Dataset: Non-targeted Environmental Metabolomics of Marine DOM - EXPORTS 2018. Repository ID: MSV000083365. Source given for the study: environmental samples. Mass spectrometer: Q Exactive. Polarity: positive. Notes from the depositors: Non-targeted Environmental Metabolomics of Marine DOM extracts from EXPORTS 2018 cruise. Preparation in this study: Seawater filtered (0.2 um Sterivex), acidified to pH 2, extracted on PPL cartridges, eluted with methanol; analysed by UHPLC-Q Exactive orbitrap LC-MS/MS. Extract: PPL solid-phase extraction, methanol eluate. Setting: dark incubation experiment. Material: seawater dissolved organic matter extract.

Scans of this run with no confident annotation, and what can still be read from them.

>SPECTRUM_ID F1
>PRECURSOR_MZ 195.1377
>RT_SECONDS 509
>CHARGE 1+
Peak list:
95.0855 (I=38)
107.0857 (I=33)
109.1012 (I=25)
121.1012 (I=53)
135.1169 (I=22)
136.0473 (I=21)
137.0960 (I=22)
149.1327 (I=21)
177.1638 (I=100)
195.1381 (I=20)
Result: C12H19O2+; most likely C12H18O2 as [M+H]+. No structure assigned.
Annotated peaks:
- 95.0855: C7H11+
- 107.0857: C8H11+ (loss of C4H8O2)
- 109.1012: C8H13+ (loss of C4H6O2)
- 121.1012: C9H13+ (loss of C3H6O2)
- 135.1169: C10H15+ (loss of C2H4O2)
- 137.0960: C9H13O+ (loss of C3H6O)
- 149.1327: C11H17+ (loss of CH2O2)
- 195.1381: precursor

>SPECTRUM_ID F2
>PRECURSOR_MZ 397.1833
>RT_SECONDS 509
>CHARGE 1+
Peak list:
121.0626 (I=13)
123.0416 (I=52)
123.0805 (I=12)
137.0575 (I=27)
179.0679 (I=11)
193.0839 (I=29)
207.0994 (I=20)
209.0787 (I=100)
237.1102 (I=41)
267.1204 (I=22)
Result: Ranked ion formulas (unconfirmed): C18H30NaO8+, score 0.26. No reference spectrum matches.

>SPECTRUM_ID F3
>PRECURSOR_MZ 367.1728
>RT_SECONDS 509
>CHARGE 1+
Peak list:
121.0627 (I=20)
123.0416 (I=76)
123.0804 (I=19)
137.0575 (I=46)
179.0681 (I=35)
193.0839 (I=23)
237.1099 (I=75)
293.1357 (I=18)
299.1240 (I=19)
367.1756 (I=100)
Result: Ranked ion formulas (unconfirmed): C17H28NaO7+, score 0.14. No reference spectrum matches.

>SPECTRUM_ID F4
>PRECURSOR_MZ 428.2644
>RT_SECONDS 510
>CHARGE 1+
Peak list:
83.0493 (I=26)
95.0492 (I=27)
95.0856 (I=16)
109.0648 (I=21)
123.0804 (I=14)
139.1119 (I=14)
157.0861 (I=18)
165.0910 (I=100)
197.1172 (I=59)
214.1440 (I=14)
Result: C22H38NO7+; most likely C22H37NO7 as [M+H]+. No structure assigned.
Annotated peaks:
- 83.0493: C5H7O+
- 95.0492: C6H7O+
- 95.0856: C7H11+
- 109.0648: C7H9O+
- 139.1119: C9H15O+
- 157.0861: C8H13O3+
- 165.0910: C10H13O2+
- 197.1172: C11H17O3+
- 214.1440: C11H20NO3+

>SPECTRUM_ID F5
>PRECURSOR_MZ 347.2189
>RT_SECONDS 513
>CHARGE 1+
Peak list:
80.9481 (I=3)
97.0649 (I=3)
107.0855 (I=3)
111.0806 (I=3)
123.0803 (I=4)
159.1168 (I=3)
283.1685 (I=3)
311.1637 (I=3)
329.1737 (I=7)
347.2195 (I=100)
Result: Ion formula C19H32NaO4+; adduct and structure open. Another ion of the same compound would help confirm this.
Annotated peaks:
- 97.0649: C6H9O+
- 107.0855: C8H11+
- 111.0806: C7H11O+
- 159.1168: C12H15+
- 347.2195: precursor

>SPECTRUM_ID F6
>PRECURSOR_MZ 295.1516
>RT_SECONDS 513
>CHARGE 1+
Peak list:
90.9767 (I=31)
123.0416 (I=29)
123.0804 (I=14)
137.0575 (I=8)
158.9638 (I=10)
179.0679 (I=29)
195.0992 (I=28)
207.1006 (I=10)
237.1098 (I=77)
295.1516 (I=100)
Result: Tentative composition C14H24NaO5+.
Annotated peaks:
- 123.0416: C5H8NaO2+
- 137.0575: C6H10NaO2+
- 179.0679: C8H12NaO3+
- 195.0992: C9H16NaO3+
- 237.1098: C11H18NaO4+ (loss of C3H6O)
- 295.1516: precursor

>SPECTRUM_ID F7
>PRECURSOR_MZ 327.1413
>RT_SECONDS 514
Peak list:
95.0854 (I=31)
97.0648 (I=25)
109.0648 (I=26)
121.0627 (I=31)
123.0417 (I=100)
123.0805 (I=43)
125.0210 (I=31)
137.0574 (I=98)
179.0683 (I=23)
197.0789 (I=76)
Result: By mass alone: 109.0648 C7H9O+, 97.0648 C6H9O+, 95.0854 C7H11+. Ranked ion formulas (unconfirmed): C14H24NaO7+, score 0.23. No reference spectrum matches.

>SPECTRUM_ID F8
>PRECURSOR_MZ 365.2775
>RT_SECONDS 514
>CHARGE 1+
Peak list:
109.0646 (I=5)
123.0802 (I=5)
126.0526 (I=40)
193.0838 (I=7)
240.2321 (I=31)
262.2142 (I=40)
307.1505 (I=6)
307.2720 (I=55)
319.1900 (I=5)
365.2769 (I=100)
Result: Likely Lauramidopropyl betaine, CCCCCCCCCCCC(=O)NCCC[N+](C)(C)CC(=O)[O-] or a close isomer (C19H38N2O3, [M+Na]+). Class: Carboxylic acids and derivatives.
Structure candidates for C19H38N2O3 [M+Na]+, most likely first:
- Lauramidopropyl betaine, CCCCCCCCCCCC(=O)NCCC[N+](C)(C)CC(=O)[O-] 86%
- none of these 14%
Annotated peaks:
- 109.0646: C7H9O+
- 126.0526: C4H9NNaO2+
- 193.0838: C9H14NaO3+
- 240.2321: C15H30NO+
- 262.2142: C15H29NNaO+
- 307.2720: C17H36N2NaO+ (loss of C2H2O2)
- 365.2769: precursor

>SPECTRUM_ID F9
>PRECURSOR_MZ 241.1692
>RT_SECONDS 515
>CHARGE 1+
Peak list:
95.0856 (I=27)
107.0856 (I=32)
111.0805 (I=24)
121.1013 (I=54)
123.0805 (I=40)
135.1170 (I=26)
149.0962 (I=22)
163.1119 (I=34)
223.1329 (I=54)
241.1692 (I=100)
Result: By mass alone: 135.1170 C10H15+, 121.1013 C9H13+, 107.0856 C8H11+, 95.0856 C7H11+. No confident formula. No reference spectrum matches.

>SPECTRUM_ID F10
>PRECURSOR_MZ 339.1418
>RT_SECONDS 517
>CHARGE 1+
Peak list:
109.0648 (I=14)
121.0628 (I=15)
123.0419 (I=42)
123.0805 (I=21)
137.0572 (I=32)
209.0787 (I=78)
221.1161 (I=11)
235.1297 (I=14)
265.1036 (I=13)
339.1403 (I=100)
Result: C15H24NaO7+; most likely C15H24O7 as [M+Na]+. No structure assigned.
Annotated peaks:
- 109.0648: C7H9O+
- 121.0628: C6H10NaO+
- 123.0419: C5H8NaO2+
- 137.0572: C6H10NaO2+
- 209.0787: C9H14NaO4+
- 235.1297: C12H20NaO3+
- 339.1403: precursor

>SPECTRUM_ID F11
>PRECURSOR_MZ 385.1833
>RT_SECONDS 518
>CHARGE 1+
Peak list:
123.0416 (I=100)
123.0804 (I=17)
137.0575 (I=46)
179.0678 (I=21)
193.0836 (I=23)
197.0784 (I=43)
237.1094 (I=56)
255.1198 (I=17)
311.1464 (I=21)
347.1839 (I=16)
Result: Tentative composition C17H30NaO8+.
Annotated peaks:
- 123.0416: C5H8NaO2+
- 137.0575: C6H10NaO2+
- 179.0678: C8H12NaO3+
- 193.0836: C9H14NaO3+
- 197.0784: C8H14NaO4+
- 237.1094: C11H18NaO4+
- 255.1198: C11H20NaO5+
- 311.1464: C14H24NaO6+ (loss of C3H6O2)

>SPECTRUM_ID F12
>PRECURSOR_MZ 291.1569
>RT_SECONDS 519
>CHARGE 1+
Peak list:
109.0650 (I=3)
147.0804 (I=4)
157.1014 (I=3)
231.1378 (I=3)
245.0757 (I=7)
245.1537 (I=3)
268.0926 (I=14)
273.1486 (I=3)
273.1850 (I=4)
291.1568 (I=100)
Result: Tentative composition C15H24NaO4+. The call may need more than this one scan.
Annotated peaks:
- 109.0650: C7H9O+
- 147.0804: C10H11O+
- 157.1014: C12H13+
- 231.1378: C15H19O2+ (loss of H5NaO2)
- 291.1568: precursor

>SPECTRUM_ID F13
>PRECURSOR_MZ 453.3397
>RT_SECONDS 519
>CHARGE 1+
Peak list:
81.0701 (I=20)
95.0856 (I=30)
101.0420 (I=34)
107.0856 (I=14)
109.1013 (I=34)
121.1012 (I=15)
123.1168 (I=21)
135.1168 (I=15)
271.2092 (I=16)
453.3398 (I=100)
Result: Ranked ion formulas (unconfirmed): C27H49O3S+, score 0.76. If C27H49O3S+: fragment formulas: 271.2092 C16H31OS+, 135.1168 C10H15+, 123.1168 C9H15+, 121.1012 C9H13+, 109.1013 C8H13+, 107.0856 C8H11+, 101.0420 C5H9S+, 95.0856 C7H11+, 81.0701 C6H9+. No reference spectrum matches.

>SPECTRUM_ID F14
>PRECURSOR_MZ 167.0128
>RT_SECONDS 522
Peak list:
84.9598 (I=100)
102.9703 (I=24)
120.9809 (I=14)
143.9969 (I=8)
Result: Reads as inorganic or metal-containing ion.

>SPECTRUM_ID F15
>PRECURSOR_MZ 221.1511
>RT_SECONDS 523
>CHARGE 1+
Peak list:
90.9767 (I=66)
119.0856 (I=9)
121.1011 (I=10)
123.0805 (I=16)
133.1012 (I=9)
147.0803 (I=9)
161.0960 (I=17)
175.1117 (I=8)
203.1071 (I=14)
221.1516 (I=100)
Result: C12H22NaO2+; most likely C12H22O2 as [M+Na]+. No structure assigned.

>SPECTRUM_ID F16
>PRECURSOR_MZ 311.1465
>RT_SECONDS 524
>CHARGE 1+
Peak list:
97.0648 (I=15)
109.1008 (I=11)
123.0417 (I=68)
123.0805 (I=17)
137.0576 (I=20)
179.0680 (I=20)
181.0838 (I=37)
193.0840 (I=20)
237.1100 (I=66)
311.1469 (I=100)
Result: C14H24NaO6+; most likely C14H24O6 as [M+Na]+. No structure assigned.
Annotated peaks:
- 97.0648: C6H9O+
- 109.1008: C8H13+
- 123.0417: C5H8NaO2+
- 137.0576: C6H10NaO2+
- 179.0680: C8H12NaO3+
- 181.0838: C8H14NaO3+
- 193.0840: C9H14NaO3+
- 237.1100: C11H18NaO4+ (loss of C3H6O2)
- 311.1469: precursor

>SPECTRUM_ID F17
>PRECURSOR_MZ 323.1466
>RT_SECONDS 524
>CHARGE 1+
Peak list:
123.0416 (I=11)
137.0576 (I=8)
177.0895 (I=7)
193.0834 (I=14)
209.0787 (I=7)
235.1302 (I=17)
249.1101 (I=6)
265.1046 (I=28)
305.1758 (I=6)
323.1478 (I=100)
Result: C15H24NaO6+; most likely C15H24O6 as [M+Na]+. No structure assigned.
Annotated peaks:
- 123.0416: C5H8NaO2+
- 137.0576: C6H10NaO2+
- 177.0895: C9H14NaO2+
- 193.0834: C9H14NaO3+
- 209.0787: C9H14NaO4+
- 235.1302: C12H20NaO3+ (loss of C3H4O3)
- 249.1101: C12H18NaO4+ (loss of C3H6O2)
- 265.1046: C12H18NaO5+ (loss of C3H6O)
- 323.1478: precursor

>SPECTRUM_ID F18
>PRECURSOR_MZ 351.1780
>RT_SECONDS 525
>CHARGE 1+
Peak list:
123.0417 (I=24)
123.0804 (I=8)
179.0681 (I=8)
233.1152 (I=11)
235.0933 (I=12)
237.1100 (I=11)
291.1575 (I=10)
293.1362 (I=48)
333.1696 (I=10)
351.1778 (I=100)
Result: C17H28NaO6+; most likely C17H28O6 as [M+Na]+. No structure assigned. This scan alone may not settle the call.
Annotated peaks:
- 123.0417: C5H8NaO2+
- 179.0681: C8H12NaO3+
- 233.1152: C12H18NaO3+
- 235.0933: C11H16NaO4+
- 237.1100: C11H18NaO4+
- 291.1575: C15H24NaO4+ (loss of C2H4O2)
- 293.1362: C14H22NaO5+ (loss of C3H6O)
- 351.1778: precursor

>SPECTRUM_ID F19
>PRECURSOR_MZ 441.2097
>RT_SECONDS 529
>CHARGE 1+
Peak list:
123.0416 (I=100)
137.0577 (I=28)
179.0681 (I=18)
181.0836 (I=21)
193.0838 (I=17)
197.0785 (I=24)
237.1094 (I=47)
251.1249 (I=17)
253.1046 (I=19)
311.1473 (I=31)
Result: C20H34NaO9+; most likely C20H34O9 as [M+Na]+. No structure assigned.
Annotated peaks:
- 123.0416: C5H8NaO2+
- 137.0577: C6H10NaO2+
- 179.0681: C8H12NaO3+
- 181.0836: C8H14NaO3+
- 193.0838: C9H14NaO3+
- 197.0785: C8H14NaO4+
- 237.1094: C11H18NaO4+
- 251.1249: C12H20NaO4+
- 253.1046: C11H18NaO5+
- 311.1473: C14H24NaO6+

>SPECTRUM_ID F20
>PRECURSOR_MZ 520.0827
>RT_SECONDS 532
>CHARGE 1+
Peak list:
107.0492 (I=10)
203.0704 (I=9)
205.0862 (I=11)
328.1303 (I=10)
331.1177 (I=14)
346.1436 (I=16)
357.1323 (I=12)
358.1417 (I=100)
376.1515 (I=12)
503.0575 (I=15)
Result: Losses from the precursor: NH3 to 503.0575. By mass alone: 107.0492 C7H7O+. No confident formula. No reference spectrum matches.

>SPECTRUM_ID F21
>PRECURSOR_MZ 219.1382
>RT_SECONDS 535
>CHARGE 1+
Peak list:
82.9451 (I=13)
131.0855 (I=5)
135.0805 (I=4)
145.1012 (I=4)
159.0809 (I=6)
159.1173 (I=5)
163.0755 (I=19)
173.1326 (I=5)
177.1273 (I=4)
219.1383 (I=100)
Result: C14H19O2+; most likely C14H18O2 as [M+H]+. No structure assigned.
Structure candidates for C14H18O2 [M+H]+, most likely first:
- 2,6,6-trimethyltricyclo[5.3.1.01,5]undec-4-ene-3,8-dione, CC1C(=O)C=C2C(C)(C)C3CC21CCC3=O 6%
- 5,9-dimethyltricyclo[7.2.1.01,6]dodec-5-ene-4,10-dione, CC1=C2CCC3(C)CC2(CCC1=O)CC3=O 4%
- none of these 90%
Annotated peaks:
- 131.0855: C10H11+ (loss of C4H8O2)
- 135.0805: C9H11O+ (loss of C5H8O)
- 145.1012: C11H13+ (loss of C3H6O2)
- 159.0809: C11H11O+ (loss of C3H8O)
- 159.1173: C12H15+ (loss of C2H4O2)
- 163.0755: C10H11O2+ (loss of C4H8)
- 173.1326: C13H17+ (loss of CH2O2)
- 177.1273: C12H17O+ (loss of C2H2O)
- 219.1383: precursor

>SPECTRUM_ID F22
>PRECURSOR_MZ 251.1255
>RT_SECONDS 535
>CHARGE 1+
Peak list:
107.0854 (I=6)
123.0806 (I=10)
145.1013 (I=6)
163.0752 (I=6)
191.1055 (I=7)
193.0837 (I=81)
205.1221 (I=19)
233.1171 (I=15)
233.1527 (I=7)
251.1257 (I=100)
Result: C12H20NaO4+; most likely C12H20O4 as [M+Na]+. No structure assigned.
Annotated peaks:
- 107.0854: C8H11+
- 145.1013: C11H13+
- 163.0752: C10H11O2+ (loss of C2H9NaO2)
- 193.0837: C9H14NaO3+ (loss of C3H6O)
- 251.1257: precursor

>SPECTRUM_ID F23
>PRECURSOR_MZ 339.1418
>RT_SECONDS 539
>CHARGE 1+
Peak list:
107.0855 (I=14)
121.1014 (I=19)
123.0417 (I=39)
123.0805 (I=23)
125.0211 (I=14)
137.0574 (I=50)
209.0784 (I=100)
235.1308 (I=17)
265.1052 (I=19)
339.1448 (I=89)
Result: By mass alone: 121.1014 C9H13+, 107.0855 C8H11+. Ranked ion formulas (unconfirmed): C15H24NaO7+, score 0.13. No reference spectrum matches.

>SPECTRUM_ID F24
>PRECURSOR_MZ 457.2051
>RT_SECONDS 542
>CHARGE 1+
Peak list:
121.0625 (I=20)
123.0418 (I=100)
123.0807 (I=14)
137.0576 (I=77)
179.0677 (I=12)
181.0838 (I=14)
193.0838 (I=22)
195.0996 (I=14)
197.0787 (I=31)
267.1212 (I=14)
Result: C20H34NaO10+; most likely C20H34O10 as [M+Na]+. No structure assigned.
Annotated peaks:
- 121.0625: C6H10NaO+
- 123.0418: C5H8NaO2+
- 137.0576: C6H10NaO2+
- 179.0677: C8H12NaO3+
- 181.0838: C8H14NaO3+
- 193.0838: C9H14NaO3+
- 195.0996: C9H16NaO3+
- 197.0787: C8H14NaO4+
- 267.1212: C12H20NaO5+

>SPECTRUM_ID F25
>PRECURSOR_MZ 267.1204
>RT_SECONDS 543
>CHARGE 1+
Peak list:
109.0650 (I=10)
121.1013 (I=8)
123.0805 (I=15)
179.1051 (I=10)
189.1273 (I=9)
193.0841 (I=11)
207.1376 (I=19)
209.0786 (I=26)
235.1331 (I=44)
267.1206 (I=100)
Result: C12H20NaO5+; most likely C12H20O5 as [M+Na]+. No structure assigned. This scan alone may not settle the call.
Annotated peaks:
- 109.0650: C7H9O+
- 121.1013: C9H13+
- 179.1051: C9H16NaO2+ (loss of C3H4O3)
- 193.0841: C9H14NaO3+ (loss of C3H6O2)
- 209.0786: C9H14NaO4+ (loss of C3H6O)
- 267.1206: precursor

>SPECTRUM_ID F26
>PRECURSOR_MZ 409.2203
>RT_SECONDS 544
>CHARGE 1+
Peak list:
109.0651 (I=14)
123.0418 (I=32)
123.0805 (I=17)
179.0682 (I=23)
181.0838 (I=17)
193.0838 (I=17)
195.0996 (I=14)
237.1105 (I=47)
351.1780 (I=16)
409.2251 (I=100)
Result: By mass alone: 109.0651 C7H9O+. Ranked ion formulas (unconfirmed): C20H34NaO7+, score 0.08. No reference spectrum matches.

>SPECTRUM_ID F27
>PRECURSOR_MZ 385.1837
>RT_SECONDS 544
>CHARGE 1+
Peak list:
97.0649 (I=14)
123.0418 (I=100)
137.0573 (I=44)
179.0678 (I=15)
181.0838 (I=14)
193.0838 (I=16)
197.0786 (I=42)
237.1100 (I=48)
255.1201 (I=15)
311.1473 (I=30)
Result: Tentative composition C17H30NaO8+.
Annotated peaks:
- 97.0649: C6H9O+
- 123.0418: C5H8NaO2+
- 137.0573: C6H10NaO2+
- 179.0678: C8H12NaO3+
- 181.0838: C8H14NaO3+
- 193.0838: C9H14NaO3+
- 197.0786: C8H14NaO4+
- 237.1100: C11H18NaO4+
- 255.1201: C11H20NaO5+
- 311.1473: C14H24NaO6+ (loss of C3H6O2)

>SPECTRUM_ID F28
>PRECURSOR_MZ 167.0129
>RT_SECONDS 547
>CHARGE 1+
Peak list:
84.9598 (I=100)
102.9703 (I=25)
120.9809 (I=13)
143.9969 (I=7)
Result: Reads as inorganic or metal-containing ion.

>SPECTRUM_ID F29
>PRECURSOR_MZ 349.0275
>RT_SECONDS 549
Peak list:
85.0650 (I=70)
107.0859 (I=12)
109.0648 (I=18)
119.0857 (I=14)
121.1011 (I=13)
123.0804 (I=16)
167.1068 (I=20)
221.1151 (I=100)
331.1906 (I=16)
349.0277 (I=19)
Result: By mass alone: 121.1011 C9H13+, 119.0857 C9H11+, 109.0648 C7H9O+, 107.0859 C8H11+, 85.0650 C5H9O+. No confident formula. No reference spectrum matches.

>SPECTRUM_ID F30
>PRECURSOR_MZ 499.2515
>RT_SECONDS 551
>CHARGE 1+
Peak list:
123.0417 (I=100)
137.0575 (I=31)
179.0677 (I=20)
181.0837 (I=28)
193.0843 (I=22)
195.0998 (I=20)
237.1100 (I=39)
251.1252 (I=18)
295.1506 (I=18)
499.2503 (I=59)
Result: Tentative composition C23H40NaO10+.
Annotated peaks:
- 123.0417: C5H8NaO2+
- 137.0575: C6H10NaO2+
- 179.0677: C8H12NaO3+
- 181.0837: C8H14NaO3+
- 193.0843: C9H14NaO3+
- 195.0998: C9H16NaO3+
- 237.1100: C11H18NaO4+
- 251.1252: C12H20NaO4+
- 499.2503: precursor

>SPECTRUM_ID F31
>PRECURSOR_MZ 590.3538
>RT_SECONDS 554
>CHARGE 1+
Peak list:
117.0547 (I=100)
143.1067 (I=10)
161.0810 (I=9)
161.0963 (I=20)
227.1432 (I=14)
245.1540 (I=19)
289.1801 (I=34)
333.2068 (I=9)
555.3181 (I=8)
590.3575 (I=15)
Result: C29H52NO11+; most likely C29H48O11 as [M+NH4]+. No structure assigned.
Annotated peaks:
- 117.0547: C5H9O3+
- 143.1067: C8H15O2+
- 161.0810: C7H13O4+
- 161.0963: C11H13O+
- 227.1432: C16H19O+
- 245.1540: C16H21O2+
- 289.1801: C18H25O3+
- 555.3181: C29H47O10+ (loss of H2O + NH3)
- 590.3575: precursor

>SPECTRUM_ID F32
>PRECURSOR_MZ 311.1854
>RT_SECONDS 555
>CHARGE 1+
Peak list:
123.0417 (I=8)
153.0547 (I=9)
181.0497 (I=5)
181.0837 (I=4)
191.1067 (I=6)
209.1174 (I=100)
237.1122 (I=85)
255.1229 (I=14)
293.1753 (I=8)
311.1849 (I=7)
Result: C17H27O5+; most likely C17H26O5 as [M+H]+. No structure assigned.
Annotated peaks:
- 153.0547: C8H9O3+
- 181.0497: C9H9O4+
- 191.1067: C12H15O2+
- 209.1174: C12H17O3+
- 237.1122: C13H17O4+ (loss of C4H10O)
- 255.1229: C13H19O5+ (loss of C4H8)
- 293.1753: C17H25O4+ (loss of H2O)
- 311.1849: precursor

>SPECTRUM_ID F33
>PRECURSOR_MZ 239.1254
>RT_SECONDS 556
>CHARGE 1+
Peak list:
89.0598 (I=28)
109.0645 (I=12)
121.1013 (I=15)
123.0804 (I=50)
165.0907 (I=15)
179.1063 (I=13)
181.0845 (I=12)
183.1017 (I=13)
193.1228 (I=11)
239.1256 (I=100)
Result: C11H20NaO4+; most likely C11H20O4 as [M+Na]+. No structure assigned. This scan alone may not settle the call.
Annotated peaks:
- 89.0598: C4H9O2+
- 109.0645: C7H9O+
- 121.1013: C9H13+
- 165.0907: C10H13O2+ (loss of CH7NaO2)
- 179.1063: C11H15O2+ (loss of H5NaO2)
- 181.0845: C8H14NaO3+ (loss of C3H6O)
- 183.1017: C10H15O3+ (loss of CH5NaO)
- 239.1256: precursor

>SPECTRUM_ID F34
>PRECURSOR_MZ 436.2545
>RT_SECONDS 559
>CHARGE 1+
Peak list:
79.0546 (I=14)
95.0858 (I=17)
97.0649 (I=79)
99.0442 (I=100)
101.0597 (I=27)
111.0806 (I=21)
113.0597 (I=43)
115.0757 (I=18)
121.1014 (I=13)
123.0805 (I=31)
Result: C20H38NO9+; most likely C20H34O9 as [M+NH4]+. No structure assigned.
Annotated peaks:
- 79.0546: C6H7+
- 95.0858: C7H11+
- 97.0649: C6H9O+
- 99.0442: C5H7O2+
- 101.0597: C5H9O2+
- 111.0806: C7H11O+
- 113.0597: C6H9O2+
- 115.0757: C6H11O2+
- 121.1014: C9H13+
